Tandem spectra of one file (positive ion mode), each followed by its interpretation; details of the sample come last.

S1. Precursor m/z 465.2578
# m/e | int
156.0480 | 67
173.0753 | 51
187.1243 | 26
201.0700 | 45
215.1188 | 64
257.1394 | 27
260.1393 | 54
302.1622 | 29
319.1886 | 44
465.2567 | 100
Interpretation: Unassigned. Observed at 204 s.

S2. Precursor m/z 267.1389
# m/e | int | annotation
107.0493 | 100 | C7H7O+
108.0526 | 8 | 
119.0851 | 6 | C9H11+
121.0644 | 11 | C8H9O+
133.0652 | 27 | C9H9O+
145.0637 | 5 | 
147.0798 | 15 | C10H11O+
159.0817 | 20 | C11H11O+
173.0969 | 5 | C12H13O+ (loss of C6H6O)
267.1383 | 78 | C18H19O2+ (precursor)
Interpretation: C18H19O2+; most likely C18H18O2 as [M+H]+. No structure assigned. Observed at 208 s.
Candidates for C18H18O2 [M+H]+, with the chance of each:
- 4b,5,6,10b,11,12-hexahydrochrysene-2,8-diol, Oc1ccc2c(c1)CCC1c3ccc(O)cc3CCC21 (0.08)
- Oc1ccc2c(c1)CCC1(C2)Cc2ccc(O)cc2C1 (0.05)
- Oc1ccc2c(c1)CC1(CC2)Cc2ccc(O)cc2C1 (0.04)
- something else (0.83)

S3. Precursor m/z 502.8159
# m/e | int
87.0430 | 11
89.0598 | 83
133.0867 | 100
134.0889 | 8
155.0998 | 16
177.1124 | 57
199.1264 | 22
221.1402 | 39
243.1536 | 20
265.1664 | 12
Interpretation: By mass alone: 133.0867 C6H13O3+, 89.0598 C4H9O2+. Often a marker: 133.0867 (polyethylene glycol unit), 89.0598 (polyethylene glycol unit); isomers are possible. Observed at 206 s.

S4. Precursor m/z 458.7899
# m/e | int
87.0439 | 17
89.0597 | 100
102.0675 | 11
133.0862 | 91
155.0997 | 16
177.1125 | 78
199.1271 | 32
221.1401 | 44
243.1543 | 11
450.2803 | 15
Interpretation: By mass alone: 89.0597 C4H9O2+, 87.0439 C4H7O2+. Often a marker: 89.0597 (polyethylene glycol unit); isomers are possible. Observed at 201 s.

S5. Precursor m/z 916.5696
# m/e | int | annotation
87.0432 | 7 | 
89.0600 | 54 | C4H9O2+
133.0849 | 43 | 
134.0911 | 7 | 
167.0713 | 5 | C9H11O3+
177.1117 | 21 | C8H17O4+
178.1115 | 5 | 
221.1353 | 6 | 
899.5413 | 10 | C40H83O21+ (loss of NH3)
916.5697 | 100 | C40H86NO21+ (precursor)
Interpretation: Tentatively OCCOCCOCCOCCOCCOCCOCCOCCOCCOCCOCCOCCOCCOCCOCCOCCOCCOCCOCCOCCO (C40H82O21, [M+NH4]+). This scan alone may not settle the call. Observed at 201 s.
Candidates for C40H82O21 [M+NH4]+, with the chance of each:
- OCCOCCOCCOCCOCCOCCOCCOCCOCCOCCOCCOCCOCCOCCOCCOCCOCCOCCOCCOCCO (0.66)
- something else (0.34)

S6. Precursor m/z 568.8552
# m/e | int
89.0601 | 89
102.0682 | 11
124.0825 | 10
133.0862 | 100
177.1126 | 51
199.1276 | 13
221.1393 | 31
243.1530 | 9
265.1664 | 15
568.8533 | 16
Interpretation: By mass alone: 89.0601 C4H9O2+. Often a marker: 89.0601 (polyethylene glycol unit); isomers are possible. Observed at 211 s.

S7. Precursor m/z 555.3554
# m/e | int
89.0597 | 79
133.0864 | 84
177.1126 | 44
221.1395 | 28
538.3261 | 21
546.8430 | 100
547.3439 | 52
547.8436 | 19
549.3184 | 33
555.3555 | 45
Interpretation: Best ion formula, uncertain: C30H51O9+. This scan alone may not settle the call. Observed at 210 s.

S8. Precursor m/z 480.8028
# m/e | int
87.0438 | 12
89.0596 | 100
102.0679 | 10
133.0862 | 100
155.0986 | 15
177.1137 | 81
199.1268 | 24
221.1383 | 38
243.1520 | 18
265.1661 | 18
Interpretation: By mass alone: 89.0596 C4H9O2+, 87.0438 C4H7O2+. Often a marker: 89.0596 (polyethylene glycol unit); isomers are possible. Observed at 203 s.

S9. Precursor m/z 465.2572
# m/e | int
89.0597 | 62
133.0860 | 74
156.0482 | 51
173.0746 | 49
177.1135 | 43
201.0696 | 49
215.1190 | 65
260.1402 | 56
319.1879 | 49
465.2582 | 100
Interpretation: By mass alone: 89.0597 C4H9O2+. Often a marker: 89.0597 (polyethylene glycol unit); isomers are possible. Observed at 201 s.

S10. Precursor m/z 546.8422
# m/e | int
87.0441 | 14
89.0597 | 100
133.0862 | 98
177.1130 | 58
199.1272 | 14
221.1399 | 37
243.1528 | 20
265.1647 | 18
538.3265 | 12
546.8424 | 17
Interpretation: By mass alone: 89.0597 C4H9O2+, 87.0441 C4H7O2+. Often a marker: 89.0597 (polyethylene glycol unit); isomers are possible. Observed at 209 s.

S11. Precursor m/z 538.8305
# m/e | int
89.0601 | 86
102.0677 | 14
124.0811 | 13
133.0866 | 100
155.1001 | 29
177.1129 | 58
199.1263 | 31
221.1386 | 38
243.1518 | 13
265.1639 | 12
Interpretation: By mass alone: 133.0866 C6H13O3+, 89.0601 C4H9O2+. Often a marker: 133.0866 (polyethylene glycol unit), 89.0601 (polyethylene glycol unit); isomers are possible. Observed at 209 s.

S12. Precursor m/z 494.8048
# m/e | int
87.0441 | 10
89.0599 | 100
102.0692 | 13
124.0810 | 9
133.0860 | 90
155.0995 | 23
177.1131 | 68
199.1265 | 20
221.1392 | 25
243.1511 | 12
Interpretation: By mass alone: 89.0599 C4H9O2+, 87.0441 C4H7O2+. Often a marker: 89.0599 (polyethylene glycol unit); isomers are possible. Observed at 205 s.

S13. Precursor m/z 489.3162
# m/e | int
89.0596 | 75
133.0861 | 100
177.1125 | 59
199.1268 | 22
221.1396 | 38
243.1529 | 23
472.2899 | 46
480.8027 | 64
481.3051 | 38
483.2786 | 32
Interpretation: Losses from the precursor: NH3 to 472.2899. By mass alone: 89.0596 C4H9O2+. Often a marker: 89.0596 (polyethylene glycol unit); isomers are possible. Observed at 203 s.

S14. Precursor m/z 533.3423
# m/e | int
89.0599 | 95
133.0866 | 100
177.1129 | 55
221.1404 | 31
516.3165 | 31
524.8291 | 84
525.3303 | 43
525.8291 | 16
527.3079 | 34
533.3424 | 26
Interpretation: Losses from the precursor: NH3 to 516.3165. By mass alone: 133.0866 C6H13O3+, 89.0599 C4H9O2+. Often a marker: 133.0866 (polyethylene glycol unit), 89.0599 (polyethylene glycol unit); isomers are possible. Observed at 206 s.

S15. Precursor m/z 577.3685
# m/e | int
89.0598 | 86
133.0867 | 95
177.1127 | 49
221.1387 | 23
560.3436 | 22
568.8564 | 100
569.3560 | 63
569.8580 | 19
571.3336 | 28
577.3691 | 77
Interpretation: Losses from the precursor: NH3 to 560.3436. By mass alone: 133.0867 C6H13O3+, 89.0598 C4H9O2+. Often a marker: 133.0867 (polyethylene glycol unit), 89.0598 (polyethylene glycol unit); isomers are possible. Observed at 211 s.

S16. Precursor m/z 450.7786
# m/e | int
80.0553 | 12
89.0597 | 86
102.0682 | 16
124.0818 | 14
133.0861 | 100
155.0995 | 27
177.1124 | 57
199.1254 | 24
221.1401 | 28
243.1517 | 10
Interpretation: By mass alone: 89.0597 C4H9O2+. Often a marker: 89.0597 (polyethylene glycol unit); isomers are possible. Observed at 201 s.

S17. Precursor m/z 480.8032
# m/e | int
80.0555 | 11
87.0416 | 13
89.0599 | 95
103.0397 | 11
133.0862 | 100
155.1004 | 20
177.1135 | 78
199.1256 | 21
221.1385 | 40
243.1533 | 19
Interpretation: By mass alone: 103.0397 C4H7O3+, 89.0599 C4H9O2+. Often a marker: 89.0599 (polyethylene glycol unit); isomers are possible. Observed at 204 s.

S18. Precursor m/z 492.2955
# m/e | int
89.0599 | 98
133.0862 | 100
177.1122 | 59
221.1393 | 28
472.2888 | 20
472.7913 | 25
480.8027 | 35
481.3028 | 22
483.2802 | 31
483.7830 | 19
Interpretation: Best ion formula, uncertain: C27H42NO7+. This scan alone may not settle the call. Observed at 202 s.

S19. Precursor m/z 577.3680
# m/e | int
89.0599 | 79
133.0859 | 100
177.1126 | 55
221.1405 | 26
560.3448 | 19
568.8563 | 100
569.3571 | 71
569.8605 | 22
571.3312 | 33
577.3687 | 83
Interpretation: By mass alone: 89.0599 C4H9O2+. Often a marker: 89.0599 (polyethylene glycol unit); isomers are possible. Observed at 211 s.

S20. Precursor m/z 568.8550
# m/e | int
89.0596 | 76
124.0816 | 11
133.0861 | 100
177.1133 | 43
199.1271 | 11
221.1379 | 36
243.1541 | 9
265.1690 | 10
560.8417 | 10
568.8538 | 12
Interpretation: By mass alone: 89.0596 C4H9O2+. Often a marker: 89.0596 (polyethylene glycol unit); isomers are possible. Observed at 211 s.

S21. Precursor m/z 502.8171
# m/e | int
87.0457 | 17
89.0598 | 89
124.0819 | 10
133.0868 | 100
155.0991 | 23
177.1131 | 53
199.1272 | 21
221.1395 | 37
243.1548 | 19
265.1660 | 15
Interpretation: By mass alone: 133.0868 C6H13O3+, 89.0598 C4H9O2+. Often a marker: 133.0868 (polyethylene glycol unit), 89.0598 (polyethylene glycol unit); isomers are possible. Observed at 207 s.

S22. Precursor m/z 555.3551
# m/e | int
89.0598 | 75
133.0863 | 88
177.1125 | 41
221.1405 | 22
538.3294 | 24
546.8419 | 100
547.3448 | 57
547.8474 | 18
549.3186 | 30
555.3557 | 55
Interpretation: Best ion formula, uncertain: C30H51O9+. This scan alone may not settle the call. Observed at 209 s.

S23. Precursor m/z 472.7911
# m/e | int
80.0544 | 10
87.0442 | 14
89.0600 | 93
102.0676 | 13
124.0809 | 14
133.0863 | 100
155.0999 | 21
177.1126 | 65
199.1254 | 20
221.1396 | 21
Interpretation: By mass alone: 133.0863 C6H13O3+, 89.0600 C4H9O2+, 87.0442 C4H7O2+. Often a marker: 133.0863 (polyethylene glycol unit), 89.0600 (polyethylene glycol unit); isomers are possible. Observed at 202 s.

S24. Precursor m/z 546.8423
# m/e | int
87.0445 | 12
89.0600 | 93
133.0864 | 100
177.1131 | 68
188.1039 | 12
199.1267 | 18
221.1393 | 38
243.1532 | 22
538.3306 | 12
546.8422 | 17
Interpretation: By mass alone: 133.0864 C6H13O3+, 89.0600 C4H9O2+, 87.0445 C4H7O2+. Often a marker: 133.0864 (polyethylene glycol unit), 89.0600 (polyethylene glycol unit); isomers are possible. Observed at 210 s.

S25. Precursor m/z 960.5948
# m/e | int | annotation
87.0449 | 5 | C4H7O2+
89.0605 | 25 | C4H9O2+
131.0683 | 6 | 
133.0867 | 29 | C6H13O3+
175.0977 | 4 | C8H15O4+
177.1137 | 18 | 
178.1145 | 4 | 
221.1323 | 4 | C17H17+
943.5773 | 10 | 
960.5974 | 100 | C42H90NO22+ (precursor)
Interpretation: Tentatively OCCOCCOCCOCCOCCOCCOCCOCCOCCOCCOCCOCCOCCOCCOCCOCCOCCOCCOCCOCCOCCO (C42H86O22, [M+NH4]+). This scan alone may not settle the call. Observed at 203 s.
Candidates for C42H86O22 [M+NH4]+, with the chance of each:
- OCCOCCOCCOCCOCCOCCOCCOCCOCCOCCOCCOCCOCCOCCOCCOCCOCCOCCOCCOCCOCCO (0.66)
- something else (0.34)

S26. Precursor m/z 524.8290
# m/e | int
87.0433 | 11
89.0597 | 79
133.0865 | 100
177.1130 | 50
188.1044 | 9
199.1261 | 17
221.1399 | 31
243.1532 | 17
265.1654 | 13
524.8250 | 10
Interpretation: By mass alone: 133.0865 C6H13O3+, 89.0597 C4H9O2+, 87.0433 C4H7O2+. Often a marker: 133.0865 (polyethylene glycol unit), 89.0597 (polyethylene glycol unit); isomers are possible. Observed at 207 s.

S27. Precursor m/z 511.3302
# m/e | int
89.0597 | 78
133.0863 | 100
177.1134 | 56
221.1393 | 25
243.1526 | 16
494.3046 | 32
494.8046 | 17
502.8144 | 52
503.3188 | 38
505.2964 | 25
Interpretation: Losses from the precursor: NH3 to 494.3046. By mass alone: 89.0597 C4H9O2+. Often a marker: 89.0597 (polyethylene glycol unit); isomers are possible. Observed at 204 s.

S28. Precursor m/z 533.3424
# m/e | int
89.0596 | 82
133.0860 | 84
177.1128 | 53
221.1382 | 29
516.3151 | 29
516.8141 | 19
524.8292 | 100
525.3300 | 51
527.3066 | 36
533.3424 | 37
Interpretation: Losses from the precursor: NH3 to 516.3151. By mass alone: 89.0596 C4H9O2+. Often a marker: 89.0596 (polyethylene glycol unit); isomers are possible. Observed at 208 s.

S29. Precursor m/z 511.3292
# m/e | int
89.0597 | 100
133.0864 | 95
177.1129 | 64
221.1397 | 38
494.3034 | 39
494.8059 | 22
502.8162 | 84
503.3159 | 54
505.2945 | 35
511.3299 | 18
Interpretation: Best ion formula, uncertain: C28H47O8+. This scan alone may not settle the call. Observed at 205 s.

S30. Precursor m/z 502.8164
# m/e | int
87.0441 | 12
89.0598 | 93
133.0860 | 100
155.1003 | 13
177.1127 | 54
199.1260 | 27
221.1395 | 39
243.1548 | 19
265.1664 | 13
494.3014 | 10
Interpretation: By mass alone: 89.0598 C4H9O2+, 87.0441 C4H7O2+. Often a marker: 89.0598 (polyethylene glycol unit); isomers are possible. Observed at 204 s.

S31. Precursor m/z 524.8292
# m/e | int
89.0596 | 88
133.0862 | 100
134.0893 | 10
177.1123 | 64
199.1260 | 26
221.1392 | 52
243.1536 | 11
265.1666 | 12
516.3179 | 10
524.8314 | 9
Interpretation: By mass alone: 89.0596 C4H9O2+. Often a marker: 89.0596 (polyethylene glycol unit); isomers are possible. Observed at 208 s.

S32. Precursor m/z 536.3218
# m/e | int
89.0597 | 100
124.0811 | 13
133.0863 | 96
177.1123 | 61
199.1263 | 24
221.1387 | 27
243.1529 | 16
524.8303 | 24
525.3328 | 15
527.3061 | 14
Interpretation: By mass alone: 89.0597 C4H9O2+. Often a marker: 89.0597 (polyethylene glycol unit); isomers are possible. Observed at 208 s.

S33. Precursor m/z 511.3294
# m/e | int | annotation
89.0599 | 100 | 
103.0400 | 18 | C4H7O3+
133.0856 | 83 | 
177.1122 | 57 | 
221.1386 | 26 | 
243.1524 | 18 | 
255.0656 | 17 | C15H11O4+
494.3023 | 31 | 
502.8174 | 50 | 
503.3203 | 31 | 
Interpretation: Best ion formula, uncertain: C28H47O8+. This scan alone may not settle the call. Observed at 207 s.

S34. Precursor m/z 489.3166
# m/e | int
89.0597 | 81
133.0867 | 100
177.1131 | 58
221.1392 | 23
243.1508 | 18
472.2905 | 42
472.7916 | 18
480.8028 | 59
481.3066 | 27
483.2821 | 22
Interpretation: Losses from the precursor: NH3 to 472.2905. By mass alone: 133.0867 C6H13O3+, 89.0597 C4H9O2+. Often a marker: 133.0867 (polyethylene glycol unit), 89.0597 (polyethylene glycol unit); isomers are possible. Observed at 204 s.

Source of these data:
Organism or sample type: Homo sapiens
Mass spectrometer: maXis impact HD
Extract: 90% ethanol-water
Material: stool (fecal swab)
Method: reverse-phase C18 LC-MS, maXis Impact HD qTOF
Study: American Gut Phase 1 - Metabolomics
